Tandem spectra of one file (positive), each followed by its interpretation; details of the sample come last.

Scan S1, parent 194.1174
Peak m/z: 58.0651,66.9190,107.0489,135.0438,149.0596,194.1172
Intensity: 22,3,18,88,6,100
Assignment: [M]+ of C11H16NO2; best candidate, uncertain: (4-carboxyphenyl)methyl-trimethylazanium, C[N+](C)(C)Cc1ccc(C(=O)O)cc1. Retention time: 496 s.
Peak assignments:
194.1172 C11H16NO2+ (precursor)
149.0596 C9H9O2+ (loss of C2H7N)
135.0438 C8H7O2+ (loss of C3H9N)
107.0489 C7H7O+ (loss of C4H9NO)
58.0651 C3H8N+
Possible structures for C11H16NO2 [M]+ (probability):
(4-carboxyphenyl)methyl-trimethylazanium, C[N+](C)(C)Cc1ccc(C(=O)O)cc1: 58%
(3-carboxyphenyl)methyl-trimethylazanium, C[N+](C)(C)Cc1cccc(C(=O)O)c1: 6%
not listed: 36%

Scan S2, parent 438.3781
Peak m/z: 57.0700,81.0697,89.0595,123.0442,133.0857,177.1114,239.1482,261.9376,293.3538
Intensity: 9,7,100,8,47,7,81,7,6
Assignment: C23H52NO6+; most likely C23H48O6 as [M+NH4]+. No structure assigned. Class: Organooxygen compounds. Retention time: 501 s.
Peak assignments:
239.1482 C10H23O6+
123.0442 C7H7O2+
81.0697 C6H9+
57.0700 C4H9+
Possible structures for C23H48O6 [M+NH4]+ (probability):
2-[2-[2-[2-(2-tridecoxyethoxy)ethoxy]ethoxy]ethoxy]ethanol, CCCCCCCCCCCCCOCCOCCOCCOCCOCCO: 13%
CCCCCCCCCCCC(C)OCCOCCOCCOCCOCCO (in silico): 8%
CCCCCCCC(CCCCC)OCCOCCOCCOCCOCCO: 3%
not listed: 76%

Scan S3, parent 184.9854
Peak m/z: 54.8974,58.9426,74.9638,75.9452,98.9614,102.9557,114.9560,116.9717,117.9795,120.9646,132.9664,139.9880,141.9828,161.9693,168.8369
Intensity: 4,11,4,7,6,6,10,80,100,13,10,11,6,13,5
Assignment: Likely inorganic or metal-containing ion. Retention time: 504 s.

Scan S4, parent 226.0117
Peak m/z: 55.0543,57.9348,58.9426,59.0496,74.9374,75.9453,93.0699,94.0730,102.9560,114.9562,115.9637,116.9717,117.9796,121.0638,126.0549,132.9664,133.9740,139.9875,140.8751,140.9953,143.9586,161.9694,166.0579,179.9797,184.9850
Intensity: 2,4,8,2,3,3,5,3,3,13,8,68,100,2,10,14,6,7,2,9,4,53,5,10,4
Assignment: Likely inorganic or metal-containing ion. Retention time: 495 s.

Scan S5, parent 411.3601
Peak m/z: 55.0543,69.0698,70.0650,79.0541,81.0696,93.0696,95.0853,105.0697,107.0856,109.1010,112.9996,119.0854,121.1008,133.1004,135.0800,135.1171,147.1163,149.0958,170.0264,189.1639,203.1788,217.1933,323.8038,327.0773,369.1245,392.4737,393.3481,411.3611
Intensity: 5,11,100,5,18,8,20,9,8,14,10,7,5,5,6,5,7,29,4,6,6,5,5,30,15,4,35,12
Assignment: Fragments with one fitting formula: 149.0958 C10H13O+, 147.1163 C11H15+, 135.0800 C9H11O+, 121.1008 C9H13+, 119.0854 C9H11+, 109.1010 C8H13+, 107.0856 C8H11+, 105.0697 C8H9+, 95.0853 C7H11+, 93.0696 C7H9+, 81.0696 C6H9+, 79.0541 C6H7+, 70.0650 C4H8N+, 69.0698 C5H9+, 55.0543 C4H7+. Retention time: 503 s.

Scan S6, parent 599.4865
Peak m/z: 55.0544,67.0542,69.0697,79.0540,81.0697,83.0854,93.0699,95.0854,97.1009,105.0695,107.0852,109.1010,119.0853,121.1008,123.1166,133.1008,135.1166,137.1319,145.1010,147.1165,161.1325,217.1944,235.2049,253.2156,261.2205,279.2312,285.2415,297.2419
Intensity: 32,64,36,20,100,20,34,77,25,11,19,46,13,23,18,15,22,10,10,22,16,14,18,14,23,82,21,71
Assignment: Tentative composition C35H67O7+. Retention time: 502 s.
Peak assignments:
297.2419 C18H33O3+
285.2415 C17H33O3+
279.2312 C18H31O2+
261.2205 C18H29O+
253.2156 C16H29O2+
235.2049 C16H27O+
217.1944 C16H25+
161.1325 C12H17+
147.1165 C11H15+
145.1010 C11H13+
137.1319 C10H17+
135.1166 C10H15+
133.1008 C10H13+
123.1166 C9H15+
121.1008 C9H13+
119.0853 C9H11+
109.1010 C8H13+
107.0852 C8H11+
105.0695 C8H9+
97.1009 C7H13+
95.0854 C7H11+
93.0699 C7H9+
83.0854 C6H11+
81.0697 C6H9+
79.0540 C6H7+
69.0697 C5H9+
67.0542 C5H7+
55.0544 C4H7+

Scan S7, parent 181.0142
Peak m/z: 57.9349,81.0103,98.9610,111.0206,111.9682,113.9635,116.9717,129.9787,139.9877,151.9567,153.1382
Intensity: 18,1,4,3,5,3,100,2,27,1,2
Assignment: Likely inorganic or metal-containing ion. Retention time: 503 s.

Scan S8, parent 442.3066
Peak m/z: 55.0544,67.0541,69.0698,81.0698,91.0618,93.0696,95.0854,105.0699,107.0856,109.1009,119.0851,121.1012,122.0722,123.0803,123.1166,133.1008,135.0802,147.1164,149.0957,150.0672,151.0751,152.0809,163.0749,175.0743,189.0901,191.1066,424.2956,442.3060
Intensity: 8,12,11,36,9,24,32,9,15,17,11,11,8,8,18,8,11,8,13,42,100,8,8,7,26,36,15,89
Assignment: Candidate ion formulas, none certain: C26H40N3O3+ (97% of fragment height). Top candidate: [M+H]+ of C26H39N3O3. Under C26H40N3O3+: fragments: 424.2956 C26H38N3O2+, 191.1066 C12H15O2+, 189.0901 C12H13O2+, 175.0743 C11H11O2+, 163.0749 C10H11O2+, 151.0751 C9H11O2+, 149.0957 C10H13O+, 147.1164 C11H15+, 135.0802 C9H11O+, 133.1008 C10H13+, 123.1166 C9H15+, 123.0803 C8H11O+, 121.1012 C9H13+, 119.0851 C9H11+, 109.1009 C8H13+, 107.0856 C8H11+, 105.0699 C8H9+, 95.0854 C7H11+, 93.0696 C7H9+, 81.0698 C6H9+, 69.0698 C5H9+, 67.0541 C5H7+, 55.0544 C4H7+. Losses from the precursor: H2O to 424.2956. Retention time: 492 s.

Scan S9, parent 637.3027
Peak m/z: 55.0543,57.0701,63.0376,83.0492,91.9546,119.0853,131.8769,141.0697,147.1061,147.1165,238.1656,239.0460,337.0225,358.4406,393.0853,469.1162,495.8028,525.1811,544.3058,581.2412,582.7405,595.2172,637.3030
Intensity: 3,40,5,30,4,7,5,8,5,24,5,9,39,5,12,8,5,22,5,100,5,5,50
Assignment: Tentative composition C33H51O8P2+. Retention time: 508 s.
Peak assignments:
637.3030 C33H51O8P2+ (precursor)
581.2412 C29H43O8P2+ (loss of C4H8)
525.1811 C25H35O8P2+
469.1162 C21H27O8P2+
393.0853 C15H23O8P2+
337.0225 C11H15O8P2+
239.0460 C11H12O4P+
147.1165 C11H15+
141.0697 C11H9+
119.0853 C9H11+
83.0492 C5H7O+
57.0701 C4H9+

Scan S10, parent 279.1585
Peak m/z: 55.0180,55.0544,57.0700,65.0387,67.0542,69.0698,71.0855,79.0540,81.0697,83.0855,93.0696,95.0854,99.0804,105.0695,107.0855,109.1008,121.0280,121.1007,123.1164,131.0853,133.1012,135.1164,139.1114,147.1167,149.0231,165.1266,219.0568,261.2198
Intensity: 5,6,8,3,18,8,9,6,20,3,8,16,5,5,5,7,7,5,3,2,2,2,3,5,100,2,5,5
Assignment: [M+H]+ of C16H22O4; a weak lead is Dibutyl phthalate, CCCCOC(=O)c1ccccc1C(=O)OCCCC or something close to it. Class: Benzene and substituted derivatives. Retention time: 506 s.
Peak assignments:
149.0231 C8H5O3+
147.1167 C11H15+
121.1007 C9H13+
121.0280 C7H5O2+
109.1008 C8H13+
107.0855 C8H11+
105.0695 C8H9+
99.0804 C6H11O+
95.0854 C7H11+
93.0696 C7H9+
81.0697 C6H9+
79.0540 C6H7+
71.0855 C5H11+
69.0698 C5H9+
67.0542 C5H7+
57.0700 C4H9+
55.0544 C4H7+
55.0180 C3H3O+
Possible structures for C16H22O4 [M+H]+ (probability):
Dibutyl phthalate, CCCCOC(=O)c1ccccc1C(=O)OCCCC: 66%
Diisobutyl phthalate, CC(C)COC(=O)c1ccccc1C(=O)OCC(C)C: 6%
not listed: 28%

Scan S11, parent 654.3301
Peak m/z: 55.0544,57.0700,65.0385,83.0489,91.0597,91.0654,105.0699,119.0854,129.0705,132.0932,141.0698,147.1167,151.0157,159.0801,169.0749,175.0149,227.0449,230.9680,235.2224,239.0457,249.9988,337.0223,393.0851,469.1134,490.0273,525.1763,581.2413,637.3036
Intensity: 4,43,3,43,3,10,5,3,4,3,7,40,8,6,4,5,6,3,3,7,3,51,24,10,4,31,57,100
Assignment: [M+NH4]+ of C33H50O8P2; best candidate, uncertain: CC(C)(C)c1ccc(OP2(=O)OCC3(CO2)COP(=O)(Oc2ccc(C(C)(C)C)cc2C(C)(C)C)OC3)c(C(C)(C)C)c1. Retention time: 507 s.
Peak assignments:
637.3036 C33H51O8P2+ (loss of NH3)
581.2413 C29H43O8P2+ (loss of C4H11N)
393.0851 C15H23O8P2+
337.0223 C11H15O8P2+
239.0457 C11H12O4P+
175.0149 C6H8O4P+
159.0801 C11H11O+
151.0157 C4H8O4P+
147.1167 C11H15+
141.0698 C11H9+
105.0699 C8H9+
83.0489 C5H7O+
57.0700 C4H9+
55.0544 C4H7+
Possible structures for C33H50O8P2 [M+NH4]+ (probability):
CC(C)(C)c1ccc(OP2(=O)OCC3(CO2)COP(=O)(Oc2ccc(C(C)(C)C)cc2C(C)(C)C)OC3)c(C(C)(C)C)c1: 51%
not listed: 49%

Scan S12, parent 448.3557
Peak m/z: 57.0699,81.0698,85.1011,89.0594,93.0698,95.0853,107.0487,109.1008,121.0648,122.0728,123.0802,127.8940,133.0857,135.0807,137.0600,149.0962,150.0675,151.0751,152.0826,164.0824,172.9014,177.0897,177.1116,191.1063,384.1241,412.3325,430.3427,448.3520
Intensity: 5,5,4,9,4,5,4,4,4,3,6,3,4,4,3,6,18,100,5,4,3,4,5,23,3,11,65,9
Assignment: Fragments with one fitting formula: 149.0962 C10H13O+, 123.0802 C8H11O+, 95.0853 C7H11+, 89.0594 C4H9O2+, 81.0698 C6H9+. Retention time: 495 s.

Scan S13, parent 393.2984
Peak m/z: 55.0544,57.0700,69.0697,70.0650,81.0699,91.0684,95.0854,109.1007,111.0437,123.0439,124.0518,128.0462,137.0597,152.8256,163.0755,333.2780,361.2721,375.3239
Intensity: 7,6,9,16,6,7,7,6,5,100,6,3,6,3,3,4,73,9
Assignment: Losses from the precursor: CH4O to 361.2721. Fragments with one fitting formula: 137.0597 C8H9O2+, 123.0439 C7H7O2+, 109.1007 C8H13+, 95.0854 C7H11+, 81.0699 C6H9+, 70.0650 C4H8N+, 69.0697 C5H9+, 57.0700 C4H9+, 55.0544 C4H7+. Retention time: 499 s.

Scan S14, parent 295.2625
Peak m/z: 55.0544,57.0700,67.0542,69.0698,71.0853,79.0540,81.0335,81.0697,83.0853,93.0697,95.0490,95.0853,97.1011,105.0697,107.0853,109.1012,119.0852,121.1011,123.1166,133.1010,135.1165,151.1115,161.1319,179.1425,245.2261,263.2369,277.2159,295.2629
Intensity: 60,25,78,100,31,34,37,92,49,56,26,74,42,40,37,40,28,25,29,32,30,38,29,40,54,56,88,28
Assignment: A weak lead: FA 18:1;O methyl ester, C19H36O3, [M+H-H2O]+. Retention time: 495 s.
Peak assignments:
295.2629 C19H35O2+ (precursor)
263.2369 C18H31O+ (loss of CH4O)
245.2261 C18H29+ (loss of CH6O2)
179.1425 C12H19O+
161.1319 C12H17+
151.1115 C10H15O+
135.1165 C10H15+
133.1010 C10H13+
123.1166 C9H15+
121.1011 C9H13+
119.0852 C9H11+
109.1012 C8H13+
107.0853 C8H11+
105.0697 C8H9+
97.1011 C7H13+
95.0853 C7H11+
95.0490 C6H7O+
93.0697 C7H9+
83.0853 C6H11+
81.0697 C6H9+
81.0335 C5H5O+
79.0540 C6H7+
71.0853 C5H11+
69.0698 C5H9+
67.0542 C5H7+
57.0700 C4H9+
55.0544 C4H7+

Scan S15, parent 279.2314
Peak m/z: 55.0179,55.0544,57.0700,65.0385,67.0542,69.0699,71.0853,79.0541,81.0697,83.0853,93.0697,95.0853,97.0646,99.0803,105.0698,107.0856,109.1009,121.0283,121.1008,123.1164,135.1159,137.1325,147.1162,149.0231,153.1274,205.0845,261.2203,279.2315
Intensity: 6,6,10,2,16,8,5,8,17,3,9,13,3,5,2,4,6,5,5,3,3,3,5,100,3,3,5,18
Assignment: Ion formula C18H31O2+; adduct and structure open. Much of the strong signal is not assigned to this ion. Retention time: 506 s.

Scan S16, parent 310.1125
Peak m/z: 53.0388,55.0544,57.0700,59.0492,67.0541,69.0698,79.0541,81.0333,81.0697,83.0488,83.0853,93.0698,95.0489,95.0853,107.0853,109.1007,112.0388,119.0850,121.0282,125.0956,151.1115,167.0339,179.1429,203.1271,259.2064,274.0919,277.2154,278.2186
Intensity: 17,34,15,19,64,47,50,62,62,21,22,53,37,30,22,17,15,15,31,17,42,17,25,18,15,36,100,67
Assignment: Ion formula C11H20NO9+; adduct and structure open. A better scan would help confirm this. Retention time: 508 s.
Peak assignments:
274.0919 C11H16NO7+ (loss of 2 H2O)
203.1271 C10H19O4+
167.0339 C8H7O4+
151.1115 C10H15O+
125.0956 C8H13O+
121.0282 C7H5O2+
119.0850 C9H11+
112.0388 C5H6NO2+
109.1007 C8H13+
107.0853 C8H11+
95.0853 C7H11+
95.0489 C6H7O+
93.0698 C7H9+
83.0853 C6H11+
83.0488 C5H7O+
81.0697 C6H9+
81.0333 C5H5O+
79.0541 C6H7+
69.0698 C5H9+
67.0541 C5H7+
59.0492 C3H7O+
57.0700 C4H9+
55.0544 C4H7+
53.0388 C4H5+

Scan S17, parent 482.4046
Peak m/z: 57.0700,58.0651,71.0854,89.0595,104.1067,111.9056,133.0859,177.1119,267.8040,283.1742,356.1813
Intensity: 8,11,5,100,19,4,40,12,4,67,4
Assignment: C25H56NO7+; most likely C25H52O7 as [M+NH4]+. No structure assigned. Retention time: 501 s.
Peak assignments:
283.1742 C12H27O7+
71.0854 C5H11+
57.0700 C4H9+
Possible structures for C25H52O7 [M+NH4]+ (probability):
CCCCCCCCCCCCCOCCOCCOCCOCCOCCOCCO: 12%
CCCCCCCCCCCC(C)OCCOCCOCCOCCOCCOCCO (in silico): 6%
CCCCCCCC(CCCCC)OCCOCCOCCOCCOCCOCCO: 4%
not listed: 78%

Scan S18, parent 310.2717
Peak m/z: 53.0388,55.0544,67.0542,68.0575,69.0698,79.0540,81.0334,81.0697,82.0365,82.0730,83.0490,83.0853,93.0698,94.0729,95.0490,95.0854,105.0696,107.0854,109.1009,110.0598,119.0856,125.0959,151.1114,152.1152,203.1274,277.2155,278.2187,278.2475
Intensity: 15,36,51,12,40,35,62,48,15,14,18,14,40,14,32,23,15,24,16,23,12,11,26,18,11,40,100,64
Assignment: Fragments with one fitting formula: 151.1114 C10H15O+, 110.0598 C6H8NO+, 109.1009 C8H13+, 107.0854 C8H11+, 105.0696 C8H9+, 95.0854 C7H11+, 95.0490 C6H7O+, 93.0698 C7H9+, 83.0853 C6H11+, 83.0490 C5H7O+, 81.0697 C6H9+, 81.0334 C5H5O+, 79.0540 C6H7+, 69.0698 C5H9+, 67.0542 C5H7+, 55.0544 C4H7+, 53.0388 C4H5+. Retention time: 491 s.

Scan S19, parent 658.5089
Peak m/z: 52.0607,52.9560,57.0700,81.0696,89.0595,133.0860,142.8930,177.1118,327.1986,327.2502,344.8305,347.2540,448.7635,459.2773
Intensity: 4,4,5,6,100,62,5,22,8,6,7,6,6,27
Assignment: C33H72NO11+; most likely C33H68O11 as [M+NH4]+. No structure assigned. Class: Organooxygen compounds. Retention time: 500 s.
Peak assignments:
177.1118 C8H17O4+
133.0860 C6H13O3+
89.0595 C4H9O2+
81.0696 C6H9+
57.0700 C4H9+
Possible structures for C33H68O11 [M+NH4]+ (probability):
C13-Alcohol-10-ethoxylate, CCCCCCCCCCCCCOCCOCCOCCOCCOCCOCCOCCOCCOCCOCCO: 23%
CCCCCCCCCCCC(C)OCCOCCOCCOCCOCCOCCOCCOCCOCCOCCO: 20%
CC(C)CCCCCCCCCCOCCOCCOCCOCCOCCOCCOCCOCCOCCOCCO: 5%
not listed: 52%

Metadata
Sample origin: Mus musculus
MS platform: Q Exactive
Study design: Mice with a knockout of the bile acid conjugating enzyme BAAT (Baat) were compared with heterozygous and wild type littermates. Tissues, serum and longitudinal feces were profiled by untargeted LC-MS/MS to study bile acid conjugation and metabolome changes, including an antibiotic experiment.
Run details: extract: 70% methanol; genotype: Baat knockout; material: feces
Project: BAAT knockout mouse metabolome
Repository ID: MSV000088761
